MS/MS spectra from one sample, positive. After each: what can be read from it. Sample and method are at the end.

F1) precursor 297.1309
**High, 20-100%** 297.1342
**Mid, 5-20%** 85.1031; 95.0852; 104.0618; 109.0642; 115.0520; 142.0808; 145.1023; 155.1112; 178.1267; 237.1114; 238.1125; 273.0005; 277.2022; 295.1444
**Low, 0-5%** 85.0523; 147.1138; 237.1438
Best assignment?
Low-mass fragments fit 95.0852 C7H11+. Retention time: 4.3 min.

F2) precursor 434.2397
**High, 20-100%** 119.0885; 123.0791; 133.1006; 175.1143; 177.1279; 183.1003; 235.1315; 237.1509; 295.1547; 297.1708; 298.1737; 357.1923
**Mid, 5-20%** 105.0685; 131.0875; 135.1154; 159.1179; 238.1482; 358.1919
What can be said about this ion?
Ion formula probably C20H36NO9+. A better scan would help confirm this. Retention time: 4.3 min.
Peak assignments: 177.1279 = C12H17O+; 183.1003 = C10H15O3+; 235.1315 = C14H19O3+; 237.1509 = C17H19N+•; 297.1708 = C16H25O5+; 357.1923 = C18H29O7+ loss of C2H7NO2

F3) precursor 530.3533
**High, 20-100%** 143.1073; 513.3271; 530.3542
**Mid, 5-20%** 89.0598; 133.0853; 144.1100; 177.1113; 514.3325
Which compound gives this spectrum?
[M+NH4]+ of C24H48O11, probably CCCCCC(=O)OCCOCCOCCOCCOCCOCCOCCOCCOCCO. Class: Fatty Acyls. Retention time: 4.3 min.
Ranked candidates for C24H48O11 [M+NH4]+: CCCCCC(=O)OCCOCCOCCOCCOCCOCCOCCOCCOCCO 0.72; other 0.28
Peak assignments: 89.0598 = C4H9O2+ from *CCOCCO; 143.1073 = C8H15O2+ from *CCOC(=O)CCCCC; 513.3271 = C24H49O11+ loss of NH3; 530.3542 = precursor

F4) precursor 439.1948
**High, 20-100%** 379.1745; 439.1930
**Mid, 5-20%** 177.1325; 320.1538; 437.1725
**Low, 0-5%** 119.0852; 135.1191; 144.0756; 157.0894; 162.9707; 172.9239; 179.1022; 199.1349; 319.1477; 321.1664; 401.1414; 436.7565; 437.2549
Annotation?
Ion formula probably C20H32NaO9+. A better scan would help confirm this. Retention time: 4.3 min.
Peak assignments: 119.0852 = C9H11+; 321.1664 = C16H26NaO5+; 379.1745 = C20H27O7+ loss of H5NaO2; 439.1930 = precursor

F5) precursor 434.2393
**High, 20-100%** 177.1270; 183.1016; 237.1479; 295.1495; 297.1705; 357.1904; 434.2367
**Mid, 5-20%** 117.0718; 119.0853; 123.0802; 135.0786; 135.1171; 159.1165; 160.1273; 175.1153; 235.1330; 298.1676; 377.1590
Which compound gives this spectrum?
Ion C20H36NO9+, likely [M+NH4]+ of C20H32O9; structure open. A better scan would help confirm this. Retention time: 4.3 min.
Peak assignments: 119.0853 = C9H11+; 123.0802 = C8H11O+; 135.1171 = C10H15+; 159.1165 = C12H15+; 177.1270 = C12H17O+; 183.1016 = C10H15O3+; 235.1330 = C14H19O3+; 237.1479 = C14H21O3+; 297.1705 = C16H25O5+; 357.1904 = C18H29O7+ loss of C2H7NO2; 434.2367 = precursor

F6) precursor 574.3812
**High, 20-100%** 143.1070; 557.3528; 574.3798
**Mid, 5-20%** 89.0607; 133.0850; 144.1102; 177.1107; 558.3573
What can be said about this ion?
[M+NH4]+ of C26H52O12, probably CCCCCC(=O)OCCOCCOCCOCCOCCOCCOCCOCCOCCOCCO. Retention time: 4.3 min.
Ranked candidates for C26H52O12 [M+NH4]+: CCCCCC(=O)OCCOCCOCCOCCOCCOCCOCCOCCOCCOCCO 0.70; CCC(C)(C)C(=O)OCCOCCOCCOCCOCCOCCOCCOCCOCCOCCO 0.04; other 0.26
Peak assignments: 143.1070 = C8H15O2+ from *CCOC(=O)CCCCC; 557.3528 = C26H53O12+ loss of NH3; 574.3798 = precursor

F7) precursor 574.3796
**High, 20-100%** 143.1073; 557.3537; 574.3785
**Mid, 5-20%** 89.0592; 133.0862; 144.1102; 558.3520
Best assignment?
[M+NH4]+ of C26H52O12, probably CCCCCC(=O)OCCOCCOCCOCCOCCOCCOCCOCCOCCOCCO. Class: Fatty Acyls. Retention time: 4.3 min.
Ranked candidates for C26H52O12 [M+NH4]+: CCCCCC(=O)OCCOCCOCCOCCOCCOCCOCCOCCOCCOCCO 0.71; CCC(C)(C)C(=O)OCCOCCOCCOCCOCCOCCOCCOCCOCCOCCO 0.04; other 0.25
Peak assignments: 89.0592 = C4H9O2+ from *CCOCCO; 143.1073 = C8H15O2+ from *CCOC(=O)CCCCC; 557.3537 = C26H53O12+ loss of NH3; 574.3785 = precursor

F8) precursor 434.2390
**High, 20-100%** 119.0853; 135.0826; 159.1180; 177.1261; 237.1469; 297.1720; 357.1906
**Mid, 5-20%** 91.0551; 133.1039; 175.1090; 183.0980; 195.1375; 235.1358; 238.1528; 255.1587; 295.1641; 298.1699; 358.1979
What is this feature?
Ion formula C20H36NO9+; adduct and structure open. A better scan would help confirm this. Retention time: 4.3 min.
Peak assignments: 119.0853 = C9H11+; 177.1261 = C12H17O+; 195.1375 = C12H19O2+; 235.1358 = C17H17N+•; 237.1469 = C14H21O3+; 255.1587 = C14H23O4+; 297.1720 = C19H23NO2+•; 357.1906 = C18H29O7+ loss of C2H7NO2; 358.1979 = C18H30O7+•

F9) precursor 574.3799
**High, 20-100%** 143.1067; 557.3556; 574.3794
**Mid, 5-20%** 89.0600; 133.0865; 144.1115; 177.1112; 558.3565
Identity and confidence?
[M+NH4]+ of C26H52O12, probably CCCCCC(=O)OCCOCCOCCOCCOCCOCCOCCOCCOCCOCCO. Class: Fatty Acyls. Retention time: 4.3 min.
Ranked candidates for C26H52O12 [M+NH4]+: CCCCCC(=O)OCCOCCOCCOCCOCCOCCOCCOCCOCCOCCO 0.71; CCC(C)(C)C(=O)OCCOCCOCCOCCOCCOCCOCCOCCOCCOCCO 0.04; other 0.25
Peak assignments: 89.0600 = C4H9O2+ from *CCOCCO; 143.1067 = C8H15O2+ from *CCOC(=O)CCCCC; 557.3556 = C26H53O12+ loss of NH3; 574.3794 = precursor

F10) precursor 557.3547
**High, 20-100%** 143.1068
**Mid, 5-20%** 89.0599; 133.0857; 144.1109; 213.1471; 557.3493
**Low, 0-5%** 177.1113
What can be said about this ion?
[M+H]+ of C26H52O12, probably CCCCCC(=O)OCCOCCOCCOCCOCCOCCOCCOCCOCCOCCO. Class: Fatty Acyls. Retention time: 4.3 min.
Ranked candidates for C26H52O12 [M+H]+: CCCCCC(=O)OCCOCCOCCOCCOCCOCCOCCOCCOCCOCCO 0.73; other 0.27
Peak assignments: 89.0599 = C4H9O2+ from *CCOCCO; 143.1068 = C8H15O2+ from *CCOC(=O)CCCCC; 213.1471 = C12H21O3+; 557.3493 = precursor

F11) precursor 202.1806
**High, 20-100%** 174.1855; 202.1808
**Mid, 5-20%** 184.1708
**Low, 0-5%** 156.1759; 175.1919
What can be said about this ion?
Ion C11H24NO2+, likely [M+H]+ of C11H23NO2; structure open. A better scan would help confirm this. Retention time: 4.3 min.
Peak assignments: 174.1855 = C10H24NO+ loss of CO; 202.1808 = precursor

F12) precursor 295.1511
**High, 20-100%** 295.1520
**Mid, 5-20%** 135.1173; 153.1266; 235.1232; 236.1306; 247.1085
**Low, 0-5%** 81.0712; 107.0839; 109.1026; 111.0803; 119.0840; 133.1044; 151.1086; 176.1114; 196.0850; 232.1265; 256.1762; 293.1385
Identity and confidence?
Ion formula probably C14H24NaO5+. A better scan would help confirm this. Retention time: 4.3 min.

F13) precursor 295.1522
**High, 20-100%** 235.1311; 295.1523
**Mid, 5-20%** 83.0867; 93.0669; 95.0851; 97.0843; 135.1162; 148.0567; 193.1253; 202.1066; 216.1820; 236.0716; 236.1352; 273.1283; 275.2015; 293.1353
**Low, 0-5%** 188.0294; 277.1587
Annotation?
Ion formula probably C14H24NaO5+. A better scan would help confirm this. Retention time: 4.4 min.

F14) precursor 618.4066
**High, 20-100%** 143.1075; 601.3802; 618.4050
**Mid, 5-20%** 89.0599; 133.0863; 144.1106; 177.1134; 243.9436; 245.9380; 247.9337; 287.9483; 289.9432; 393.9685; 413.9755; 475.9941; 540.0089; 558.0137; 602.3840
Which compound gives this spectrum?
Ion C28H60NO13+, likely [M+NH4]+ of C28H56O13; structure open. Retention time: 4.4 min.

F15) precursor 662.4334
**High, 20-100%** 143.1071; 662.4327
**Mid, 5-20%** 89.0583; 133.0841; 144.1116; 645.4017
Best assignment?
Ion C30H64NO14+, likely [M+NH4]+ of C30H60O14; structure open. A better scan would help confirm this. Retention time: 4.4 min.
Ranked candidates for C30H60O14 [M+NH4]+: CCCCCC(=O)OCCOCCOCCOCCOCCOCCOCCOCCOCCOCCOCCOCCO 0.38; other 0.62
Peak assignments: 143.1071 = C8H15O2+; 645.4017 = C30H61O14+ loss of NH3; 662.4327 = precursor

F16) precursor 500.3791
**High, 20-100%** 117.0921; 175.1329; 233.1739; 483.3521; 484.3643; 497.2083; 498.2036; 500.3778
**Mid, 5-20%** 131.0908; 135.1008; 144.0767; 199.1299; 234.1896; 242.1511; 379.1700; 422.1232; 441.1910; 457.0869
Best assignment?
Tentatively PPG (8), CC(O)COC(C)COC(C)COC(C)COC(C)COC(C)COC(C)COC(C)CO (C24H50O9, [M+NH4]+). Retention time: 4.4 min.
Ranked candidates for C24H50O9 [M+NH4]+: PPG (8), CC(O)COC(C)COC(C)COC(C)COC(C)COC(C)COC(C)COC(C)CO 0.52; other 0.48
Peak assignments: 135.1008 = C6H15O3+; 175.1329 = C9H19O3+; 233.1739 = C12H25O4+; 483.3521 = C24H51O9+ loss of NH3; 500.3778 = precursor

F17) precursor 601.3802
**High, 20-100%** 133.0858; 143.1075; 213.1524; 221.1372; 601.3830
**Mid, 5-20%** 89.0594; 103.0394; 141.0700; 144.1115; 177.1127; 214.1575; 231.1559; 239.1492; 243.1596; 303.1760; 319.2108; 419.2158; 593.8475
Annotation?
Ion formula probably C28H57O13+. Retention time: 4.4 min.

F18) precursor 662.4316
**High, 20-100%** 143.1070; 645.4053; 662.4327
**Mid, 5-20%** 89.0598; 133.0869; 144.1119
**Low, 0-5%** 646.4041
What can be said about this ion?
Ion C30H64NO14+, likely [M+NH4]+ of C30H60O14; structure open. A better scan would help confirm this. Retention time: 4.4 min.
Ranked candidates for C30H60O14 [M+NH4]+: CCCCCC(=O)OCCOCCOCCOCCOCCOCCOCCOCCOCCOCCOCCOCCO 0.38; other 0.62
Peak assignments: 89.0598 = C4H9O2+; 143.1070 = C8H15O2+; 645.4053 = C30H61O14+ loss of NH3; 662.4327 = precursor

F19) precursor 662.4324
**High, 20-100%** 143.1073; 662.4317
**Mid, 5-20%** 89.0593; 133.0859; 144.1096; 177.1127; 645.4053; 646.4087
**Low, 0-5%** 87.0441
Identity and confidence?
[M+NH4]+ of C30H60O14, probably CCCCCC(=O)OCCOCCOCCOCCOCCOCCOCCOCCOCCOCCOCCOCCO. Class: Fatty Acyls. Retention time: 4.4 min.
Ranked candidates for C30H60O14 [M+NH4]+: CCCCCC(=O)OCCOCCOCCOCCOCCOCCOCCOCCOCCOCCOCCOCCO 0.70; other 0.30
Peak assignments: 87.0441 = C4H7O2+; 89.0593 = C4H9O2+ from *CCOCCO; 143.1073 = C8H15O2+ from *CCOC(=O)CCCCC; 645.4053 = C30H61O14+ loss of NH3; 662.4317 = precursor

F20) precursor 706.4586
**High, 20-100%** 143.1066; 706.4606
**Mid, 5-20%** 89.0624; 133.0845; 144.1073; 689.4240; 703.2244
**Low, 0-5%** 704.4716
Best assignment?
Ion formula probably C32H68NO15+. A better scan would help confirm this. Retention time: 4.4 min.
Peak assignments: 143.1066 = C8H15O2+; 706.4606 = precursor

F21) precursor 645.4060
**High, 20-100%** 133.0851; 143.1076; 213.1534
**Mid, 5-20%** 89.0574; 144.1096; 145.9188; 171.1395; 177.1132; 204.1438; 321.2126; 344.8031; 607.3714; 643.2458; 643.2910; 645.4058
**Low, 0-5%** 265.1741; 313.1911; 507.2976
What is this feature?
Ion formula C30H61O14+; adduct and structure open. A better scan would help confirm this. Retention time: 4.4 min.

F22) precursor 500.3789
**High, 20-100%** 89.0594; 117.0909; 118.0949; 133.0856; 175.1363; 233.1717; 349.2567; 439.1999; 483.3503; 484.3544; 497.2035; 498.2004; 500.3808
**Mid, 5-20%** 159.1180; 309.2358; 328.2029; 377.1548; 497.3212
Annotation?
Ion formula probably C24H54NO9+. Retention time: 4.4 min.

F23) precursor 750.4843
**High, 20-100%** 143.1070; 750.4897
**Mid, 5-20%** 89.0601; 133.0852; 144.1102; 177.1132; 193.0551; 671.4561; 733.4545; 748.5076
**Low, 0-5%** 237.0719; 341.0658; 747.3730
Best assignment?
Low-mass fragments fit 143.1070 C8H15O2+, 89.0601 C4H9O2+. Retention time: 4.4 min.

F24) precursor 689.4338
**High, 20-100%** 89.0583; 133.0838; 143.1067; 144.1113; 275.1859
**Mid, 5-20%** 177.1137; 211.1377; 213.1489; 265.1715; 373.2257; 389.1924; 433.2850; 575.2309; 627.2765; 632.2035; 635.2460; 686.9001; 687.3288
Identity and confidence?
Ion formula probably C32H65O15+. Another ion of the same compound would help confirm this. Retention time: 4.4 min.

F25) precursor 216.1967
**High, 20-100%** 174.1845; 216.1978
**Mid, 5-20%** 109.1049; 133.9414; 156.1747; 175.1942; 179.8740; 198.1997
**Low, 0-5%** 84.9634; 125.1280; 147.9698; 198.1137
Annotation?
Ion C12H26NO2+, likely [M+H]+ of C12H25NO2; structure open. Class: Carboxylic acids and derivatives. A better scan would help confirm this. Retention time: 4.4 min.
Ranked candidates for C12H25NO2 [M+H]+: CCCCCCCCN(CCO)C(C)=O (in silico) 0.18; other 0.82
Peak assignments: 156.1747 = C10H22N+ loss of C2H4O2; 174.1845 = C10H24NO+ loss of C2H2O; 216.1978 = precursor

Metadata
Organism: Homo sapiens
Acquired on: maXis
Study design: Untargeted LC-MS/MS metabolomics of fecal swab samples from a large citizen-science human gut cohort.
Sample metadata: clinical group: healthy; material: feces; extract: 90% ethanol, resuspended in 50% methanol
Dataset: AmericanGut3K dataset
Repository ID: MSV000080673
